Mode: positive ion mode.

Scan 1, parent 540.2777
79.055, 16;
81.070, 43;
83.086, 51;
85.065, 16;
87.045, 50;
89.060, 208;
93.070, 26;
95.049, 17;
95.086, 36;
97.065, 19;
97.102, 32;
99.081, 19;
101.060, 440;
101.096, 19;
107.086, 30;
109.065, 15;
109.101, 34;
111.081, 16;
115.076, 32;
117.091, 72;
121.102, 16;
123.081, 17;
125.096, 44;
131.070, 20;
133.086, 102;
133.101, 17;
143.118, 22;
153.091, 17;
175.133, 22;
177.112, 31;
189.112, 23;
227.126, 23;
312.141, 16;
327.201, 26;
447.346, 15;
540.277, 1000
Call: Small ions: 115.076 C6H11O2+, 109.101 C8H13+, 107.086 C8H11+, 101.060 C5H9O2+, 97.102 C7H13+, 95.086 C7H11+, 93.070 C7H9+, 89.060 C4H9O2+, 87.045 C4H7O2+, 83.086 C6H11+, 81.070 C6H9+. Often a marker: 89.060 (polyethylene glycol unit); isomers are possible. Candidate ion formulas, none certain: C27H42NO10+ (score 0.10, explains 93%). Eluted at 4.8 min.

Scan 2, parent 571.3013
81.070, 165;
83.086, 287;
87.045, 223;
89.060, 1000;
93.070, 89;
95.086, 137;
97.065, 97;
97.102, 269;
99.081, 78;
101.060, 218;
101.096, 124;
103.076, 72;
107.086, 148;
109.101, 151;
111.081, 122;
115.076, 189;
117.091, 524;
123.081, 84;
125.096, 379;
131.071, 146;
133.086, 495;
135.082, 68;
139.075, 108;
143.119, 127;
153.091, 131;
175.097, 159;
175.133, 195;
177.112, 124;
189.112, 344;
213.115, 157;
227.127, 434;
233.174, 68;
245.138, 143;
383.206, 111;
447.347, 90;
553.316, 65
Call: Small ions: 123.081 C8H11O+, 115.076 C6H11O2+, 111.081 C7H11O+, 109.101 C8H13+, 107.086 C8H11+, 103.076 C5H11O2+, 101.096 C6H13O+, 101.060 C5H9O2+, 99.081 C6H11O+, 97.102 C7H13+, 97.065 C6H9O+, 95.086 C7H11+, 93.070 C7H9+, 89.060 C4H9O2+, 87.045 C4H7O2+, 83.086 C6H11+, 81.070 C6H9+. Often a marker: 89.060 (polyethylene glycol unit); isomers are possible. Candidate ion formulas, none certain: C31H43N2O8+ (score 0.25, explains 100%). Eluted at 4.8 min.

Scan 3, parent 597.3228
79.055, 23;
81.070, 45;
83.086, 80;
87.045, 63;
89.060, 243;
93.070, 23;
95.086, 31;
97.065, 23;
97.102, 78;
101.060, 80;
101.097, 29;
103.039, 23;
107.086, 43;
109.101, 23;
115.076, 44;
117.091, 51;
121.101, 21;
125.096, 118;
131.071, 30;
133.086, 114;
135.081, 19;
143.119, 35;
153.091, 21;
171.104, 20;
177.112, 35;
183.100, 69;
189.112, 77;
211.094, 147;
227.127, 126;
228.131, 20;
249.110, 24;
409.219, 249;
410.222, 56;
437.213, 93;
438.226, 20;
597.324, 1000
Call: Ion formula probably C29H50NaO11+. Eluted at 4.8 min.
Annotated peaks: 597.324 C29H50NaO11+ (precursor) | 409.219 C20H34NaO7+ | 249.110 C12H18NaO4+ | 211.094 C9H16NaO4+ | 189.112 C9H17O4+ | 183.100 C8H16NaO3+ | 153.091 C9H13O2+ | 135.081 C9H11O+ | 131.071 C6H11O3+ | 125.096 C8H13O+ | 121.101 C9H13+ | 117.091 C6H13O2+ | 115.076 C6H11O2+ | 109.101 C8H13+ | 107.086 C8H11+ | 103.039 C4H7O3+ | 101.097 C6H13O+ | 101.060 C5H9O2+ | 97.102 C7H13+ | 97.065 C6H9O+ | 95.086 C7H11+ | 93.070 C7H9+ | 89.060 C4H9O2+ | 87.045 C4H7O2+ | 83.086 C6H11+ | 81.070 C6H9+ | 79.055 C6H7+

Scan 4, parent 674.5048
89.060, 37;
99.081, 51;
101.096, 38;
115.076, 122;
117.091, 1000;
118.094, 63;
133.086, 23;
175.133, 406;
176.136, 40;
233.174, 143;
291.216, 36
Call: Likely PPG (11), CC(O)COC(C)COC(C)COC(C)COC(C)COC(C)COC(C)COC(C)COC(C)COC(C)COC(C)CO (C33H68O12, [M+NH4]+). Likely class: Organooxygen compounds. Eluted at 4.8 min.
Annotated peaks: 233.174 C12H25O4+ | 175.133 C9H19O3+ | 117.091 C6H13O2+ | 115.076 C6H11O2+ | 99.081 C6H11O+
Possible structures for C33H68O12 [M+NH4]+ (probability): PPG (11), CC(O)COC(C)COC(C)COC(C)COC(C)COC(C)COC(C)COC(C)COC(C)COC(C)COC(C)CO 71% | none of these 29%

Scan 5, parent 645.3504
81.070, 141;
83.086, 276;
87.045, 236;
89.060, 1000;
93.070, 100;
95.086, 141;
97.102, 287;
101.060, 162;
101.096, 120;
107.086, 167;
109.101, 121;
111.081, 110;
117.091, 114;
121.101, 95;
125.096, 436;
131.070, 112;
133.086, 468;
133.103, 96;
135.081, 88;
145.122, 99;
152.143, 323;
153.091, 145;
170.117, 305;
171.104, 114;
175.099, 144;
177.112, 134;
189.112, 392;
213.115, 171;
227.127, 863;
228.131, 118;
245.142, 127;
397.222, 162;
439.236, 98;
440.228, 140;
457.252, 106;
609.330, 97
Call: Ion formula probably C32H53O13+. Another ion of the same compound would help confirm this. Eluted at 4.8 min.
Annotated peaks: 609.330 C32H49O11+ (loss of 2 H2O) | 397.222 C21H33O7+ | 227.127 C12H19O4+ | 189.112 C9H17O4+ | 153.091 C9H13O2+ | 145.122 C8H17O2+ | 135.081 C9H11O+ | 131.070 C6H11O3+ | 125.096 C8H13O+ | 121.101 C9H13+ | 117.091 C6H13O2+ | 111.081 C7H11O+ | 109.101 C8H13+ | 107.086 C8H11+ | 101.096 C6H13O+ | 101.060 C5H9O2+ | 97.102 C7H13+ | 95.086 C7H11+ | 93.070 C7H9+ | 89.060 C4H9O2+ | 87.045 C4H7O2+ | 83.086 C6H11+ | 81.070 C6H9+

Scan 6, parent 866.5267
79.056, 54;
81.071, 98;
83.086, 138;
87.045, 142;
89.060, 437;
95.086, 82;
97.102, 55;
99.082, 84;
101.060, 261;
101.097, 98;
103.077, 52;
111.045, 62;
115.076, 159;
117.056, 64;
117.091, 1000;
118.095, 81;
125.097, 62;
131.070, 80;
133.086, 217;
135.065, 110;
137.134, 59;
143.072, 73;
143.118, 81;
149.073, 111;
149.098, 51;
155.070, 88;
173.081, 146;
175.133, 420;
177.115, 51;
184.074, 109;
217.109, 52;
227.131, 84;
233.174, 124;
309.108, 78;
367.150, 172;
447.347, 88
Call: Small ions: 117.091 C6H13O2+, 115.076 C6H11O2+, 101.097 C6H13O+, 101.060 C5H9O2+, 95.086 C7H11+, 89.060 C4H9O2+, 87.045 C4H7O2+, 83.086 C6H11+, 81.071 C6H9+. Often a marker: 89.060 (polyethylene glycol unit); isomers are possible. Eluted at 4.8 min.

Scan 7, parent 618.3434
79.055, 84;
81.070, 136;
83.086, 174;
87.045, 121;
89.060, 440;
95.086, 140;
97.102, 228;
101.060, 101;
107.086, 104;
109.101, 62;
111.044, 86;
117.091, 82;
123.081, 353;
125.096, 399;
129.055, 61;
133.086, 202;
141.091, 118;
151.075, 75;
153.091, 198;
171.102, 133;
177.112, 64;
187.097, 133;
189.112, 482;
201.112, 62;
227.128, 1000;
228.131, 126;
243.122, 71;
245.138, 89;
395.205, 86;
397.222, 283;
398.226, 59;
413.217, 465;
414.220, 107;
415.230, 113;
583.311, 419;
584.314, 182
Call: Small ions: 111.044 C6H7O2+, 109.101 C8H13+, 107.086 C8H11+, 101.060 C5H9O2+, 97.102 C7H13+, 95.086 C7H11+, 89.060 C4H9O2+, 87.045 C4H7O2+, 83.086 C6H11+, 81.070 C6H9+, 79.055 C6H7+. Often a marker: 89.060 (polyethylene glycol unit); isomers are possible. Eluted at 4.8 min.

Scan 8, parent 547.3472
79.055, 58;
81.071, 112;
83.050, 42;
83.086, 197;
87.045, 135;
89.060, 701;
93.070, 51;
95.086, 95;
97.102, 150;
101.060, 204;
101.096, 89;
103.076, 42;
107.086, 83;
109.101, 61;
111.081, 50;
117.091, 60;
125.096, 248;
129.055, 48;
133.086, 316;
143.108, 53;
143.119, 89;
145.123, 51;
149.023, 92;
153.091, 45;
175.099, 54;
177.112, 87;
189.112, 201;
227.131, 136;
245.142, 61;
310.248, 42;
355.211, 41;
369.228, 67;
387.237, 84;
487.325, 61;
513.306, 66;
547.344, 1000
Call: Candidate ion formulas, none certain: C28H51O10+ (score 0.73, explains 88%). If right, neutral C28H50O10, [M+H]+. If C28H51O10+: main product ions: 513.306 C27H45O9+, 387.237 C20H35O7+, 369.228 C20H33O6+, 355.211 C19H31O6+, 189.112 C9H17O4+, 153.091 C9H13O2+, 149.023 C8H5O3+, 145.123 C8H17O2+, 129.055 C6H9O3+, 125.096 C8H13O+, 117.091 C6H13O2+, 111.081 C7H11O+, 109.101 C8H13+, 107.086 C8H11+, 103.076 C5H11O2+, 101.096 C6H13O+, 101.060 C5H9O2+, 97.102 C7H13+, 95.086 C7H11+, 93.070 C7H9+, 89.060 C4H9O2+, 87.045 C4H7O2+, 83.086 C6H11+, 83.050 C5H7O+, 81.071 C6H9+, 79.055 C6H7+. Eluted at 4.8 min.

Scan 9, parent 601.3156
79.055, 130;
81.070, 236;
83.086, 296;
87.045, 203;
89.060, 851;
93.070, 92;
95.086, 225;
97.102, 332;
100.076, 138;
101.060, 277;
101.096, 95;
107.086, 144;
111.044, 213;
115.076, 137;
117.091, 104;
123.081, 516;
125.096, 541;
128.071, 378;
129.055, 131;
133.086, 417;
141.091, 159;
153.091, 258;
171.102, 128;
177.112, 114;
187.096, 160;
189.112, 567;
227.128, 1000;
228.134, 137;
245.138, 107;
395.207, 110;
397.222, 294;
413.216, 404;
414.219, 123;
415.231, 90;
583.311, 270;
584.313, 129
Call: Small ions: 117.091 C6H13O2+, 115.076 C6H11O2+, 111.044 C6H7O2+, 107.086 C8H11+, 101.096 C6H13O+, 101.060 C5H9O2+, 100.076 C5H10NO+, 97.102 C7H13+, 95.086 C7H11+, 93.070 C7H9+, 89.060 C4H9O2+, 87.045 C4H7O2+, 83.086 C6H11+, 81.070 C6H9+, 79.055 C6H7+. Often a marker: 89.060 (polyethylene glycol unit); isomers are possible. Eluted at 4.8 min.

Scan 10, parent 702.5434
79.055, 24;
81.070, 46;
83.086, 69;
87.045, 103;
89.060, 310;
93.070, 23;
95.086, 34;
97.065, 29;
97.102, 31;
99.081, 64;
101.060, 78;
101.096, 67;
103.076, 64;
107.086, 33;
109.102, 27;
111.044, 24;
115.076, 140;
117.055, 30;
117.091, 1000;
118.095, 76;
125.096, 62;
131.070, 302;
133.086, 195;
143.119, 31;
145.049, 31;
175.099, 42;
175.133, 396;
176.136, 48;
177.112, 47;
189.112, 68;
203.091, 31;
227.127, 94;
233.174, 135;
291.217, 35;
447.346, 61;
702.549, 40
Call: Small ions: 115.076 C6H11O2+, 103.076 C5H11O2+, 101.096 C6H13O+, 101.060 C5H9O2+, 99.081 C6H11O+, 89.060 C4H9O2+, 87.045 C4H7O2+, 83.086 C6H11+. Often a marker: 89.060 (polyethylene glycol unit); isomers are possible. Eluted at 4.8 min.

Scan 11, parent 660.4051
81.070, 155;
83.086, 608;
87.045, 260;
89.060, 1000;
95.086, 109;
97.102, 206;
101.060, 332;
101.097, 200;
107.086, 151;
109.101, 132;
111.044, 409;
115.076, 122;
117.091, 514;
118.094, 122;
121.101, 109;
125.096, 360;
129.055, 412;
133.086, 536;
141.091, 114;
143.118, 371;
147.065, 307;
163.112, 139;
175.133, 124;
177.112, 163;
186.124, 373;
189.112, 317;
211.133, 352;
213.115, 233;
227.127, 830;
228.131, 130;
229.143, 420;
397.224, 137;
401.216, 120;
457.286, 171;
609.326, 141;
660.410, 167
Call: Small ions: 121.101 C9H13+, 117.091 C6H13O2+, 115.076 C6H11O2+, 111.044 C6H7O2+, 109.101 C8H13+, 107.086 C8H11+, 101.097 C6H13O+, 101.060 C5H9O2+, 97.102 C7H13+, 95.086 C7H11+, 89.060 C4H9O2+, 87.045 C4H7O2+, 83.086 C6H11+, 81.070 C6H9+. Often a marker: 89.060 (polyethylene glycol unit); isomers are possible. Eluted at 4.8 min.

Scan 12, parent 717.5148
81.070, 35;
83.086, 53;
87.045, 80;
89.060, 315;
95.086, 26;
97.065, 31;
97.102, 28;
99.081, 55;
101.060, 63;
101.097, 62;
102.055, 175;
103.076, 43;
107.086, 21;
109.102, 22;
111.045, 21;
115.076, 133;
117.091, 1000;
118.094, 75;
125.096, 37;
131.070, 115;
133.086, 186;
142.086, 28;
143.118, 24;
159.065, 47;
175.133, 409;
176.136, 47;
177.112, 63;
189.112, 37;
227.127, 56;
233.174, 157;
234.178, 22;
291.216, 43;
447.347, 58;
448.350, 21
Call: Small ions: 117.091 C6H13O2+, 115.076 C6H11O2+, 102.055 C4H8NO2+, 101.097 C6H13O+, 101.060 C5H9O2+, 99.081 C6H11O+, 89.060 C4H9O2+, 87.045 C4H7O2+, 83.086 C6H11+. Often a marker: 89.060 (polyethylene glycol unit); isomers are possible. Eluted at 4.8 min.

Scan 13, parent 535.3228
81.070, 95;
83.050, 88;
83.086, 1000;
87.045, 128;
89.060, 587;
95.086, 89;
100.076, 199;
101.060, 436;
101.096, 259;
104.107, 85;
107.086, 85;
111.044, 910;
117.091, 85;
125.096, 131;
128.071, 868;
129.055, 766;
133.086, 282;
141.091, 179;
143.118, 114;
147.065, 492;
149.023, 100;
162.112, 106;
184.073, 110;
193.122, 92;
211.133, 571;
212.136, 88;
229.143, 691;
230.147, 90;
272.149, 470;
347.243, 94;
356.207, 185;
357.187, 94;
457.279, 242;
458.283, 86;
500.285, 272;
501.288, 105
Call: Losses from the precursor: C6H6 to 457.279. Small ions: 117.091 C6H13O2+, 111.044 C6H7O2+, 107.086 C8H11+, 104.107 C5H14NO+, 101.096 C6H13O+, 101.060 C5H9O2+, 100.076 C5H10NO+, 95.086 C7H11+, 89.060 C4H9O2+, 87.045 C4H7O2+, 83.086 C6H11+, 83.050 C5H7O+, 81.070 C6H9+. Often a marker: 89.060 (polyethylene glycol unit); isomers are possible. Candidate ion formulas, none certain: C25H47N2O10+ (score 0.31, explains 100%). Eluted at 4.8 min.

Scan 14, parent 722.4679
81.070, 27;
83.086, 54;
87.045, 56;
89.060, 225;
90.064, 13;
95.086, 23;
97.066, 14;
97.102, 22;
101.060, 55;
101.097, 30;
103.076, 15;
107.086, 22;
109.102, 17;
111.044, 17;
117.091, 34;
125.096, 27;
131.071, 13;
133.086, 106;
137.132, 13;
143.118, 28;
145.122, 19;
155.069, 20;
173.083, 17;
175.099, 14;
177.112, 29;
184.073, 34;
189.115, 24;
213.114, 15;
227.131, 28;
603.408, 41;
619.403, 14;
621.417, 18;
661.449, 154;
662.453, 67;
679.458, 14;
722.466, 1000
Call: Small ions: 137.132 C10H17+, 131.071 C6H11O3+, 117.091 C6H13O2+, 111.044 C6H7O2+, 109.102 C8H13+, 107.086 C8H11+, 103.076 C5H11O2+, 101.097 C6H13O+, 101.060 C5H9O2+, 97.102 C7H13+, 95.086 C7H11+, 89.060 C4H9O2+, 87.045 C4H7O2+, 83.086 C6H11+, 81.070 C6H9+. Often a marker: 89.060 (polyethylene glycol unit); isomers are possible. Eluted at 4.8 min.

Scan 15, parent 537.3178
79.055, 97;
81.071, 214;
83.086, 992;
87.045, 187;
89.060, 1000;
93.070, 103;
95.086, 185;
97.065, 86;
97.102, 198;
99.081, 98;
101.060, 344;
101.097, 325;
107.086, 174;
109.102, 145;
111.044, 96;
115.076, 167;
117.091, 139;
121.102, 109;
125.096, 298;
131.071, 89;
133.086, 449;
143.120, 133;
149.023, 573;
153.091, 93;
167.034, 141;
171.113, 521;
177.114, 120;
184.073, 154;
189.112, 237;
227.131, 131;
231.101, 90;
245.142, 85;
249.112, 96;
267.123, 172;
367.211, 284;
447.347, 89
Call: Ion formula probably C25H49N2O8S+. The call may need more than this one scan. Eluted at 4.8 min.
Annotated peaks: 267.123 C14H19O5+ | 249.112 C14H17O4+ | 231.101 C14H15O3+ | 227.131 C15H17NO+• | 189.112 C9H17O4+ | 184.073 C9H12O4+• | 171.113 C8H15N2O2+ | 167.034 C8H7O4+ | 153.091 C9H13O2+ | 149.023 C8H5O3+ | 131.071 C6H11O3+ | 125.096 C8H13O+ | 121.102 C9H13+ | 117.091 C6H13O2+ | 115.076 C6H11O2+ | 111.044 C6H7O2+ | 109.102 C8H13+ | 107.086 C8H11+ | 101.097 C6H13O+ | 101.060 C5H9O2+ | 99.081 C6H11O+ | 97.102 C7H13+ | 97.065 C6H9O+ | 95.086 C7H11+ | 93.070 C7H9+ | 89.060 C4H9O2+ | 87.045 C4H7O2+ | 83.086 C6H11+ | 81.071 C6H9+ | 79.055 C6H7+
Possible structures for C25H48N2O8S [M+H]+ (probability): C[N+](C)(C)CC(CC(=O)[O-])OC(=O)CCCCCCCCCCCCCCC(=O)NCCS(=O)(=O)O (in silico) 10% | none of these 90%

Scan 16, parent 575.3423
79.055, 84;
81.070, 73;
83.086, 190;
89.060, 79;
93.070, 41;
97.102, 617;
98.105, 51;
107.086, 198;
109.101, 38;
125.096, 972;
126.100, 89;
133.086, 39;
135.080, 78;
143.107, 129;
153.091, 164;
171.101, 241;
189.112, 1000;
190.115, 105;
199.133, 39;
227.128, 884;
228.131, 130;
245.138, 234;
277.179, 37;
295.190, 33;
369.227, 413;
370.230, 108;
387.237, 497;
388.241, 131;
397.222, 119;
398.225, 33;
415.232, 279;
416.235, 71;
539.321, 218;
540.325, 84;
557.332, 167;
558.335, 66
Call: Ion formula probably C29H51O11+. Eluted at 4.8 min.
Annotated peaks: 557.332 C29H49O10+ (loss of H2O) | 539.321 C29H47O9+ (loss of 2 H2O) | 415.232 C21H35O8+ | 397.222 C21H33O7+ | 387.237 C20H35O7+ | 369.227 C20H33O6+ | 245.138 C12H21O5+ | 227.128 C12H19O4+ | 189.112 C9H17O4+ | 171.101 C9H15O3+ | 153.091 C9H13O2+ | 143.107 C8H15O2+ | 135.080 C9H11O+ | 125.096 C8H13O+ | 107.086 C8H11+ | 97.102 C7H13+ | 93.070 C7H9+ | 89.060 C4H9O2+ | 83.086 C6H11+ | 81.070 C6H9+ | 79.055 C6H7+

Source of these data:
Listed for the study as a whole: Homo sapiens, environmental samples
Mass spectrometer: Orbitrap (Q-Exactive)
Study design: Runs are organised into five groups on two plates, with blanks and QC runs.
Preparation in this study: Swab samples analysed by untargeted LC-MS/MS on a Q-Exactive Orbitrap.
Material: swab
MassIVE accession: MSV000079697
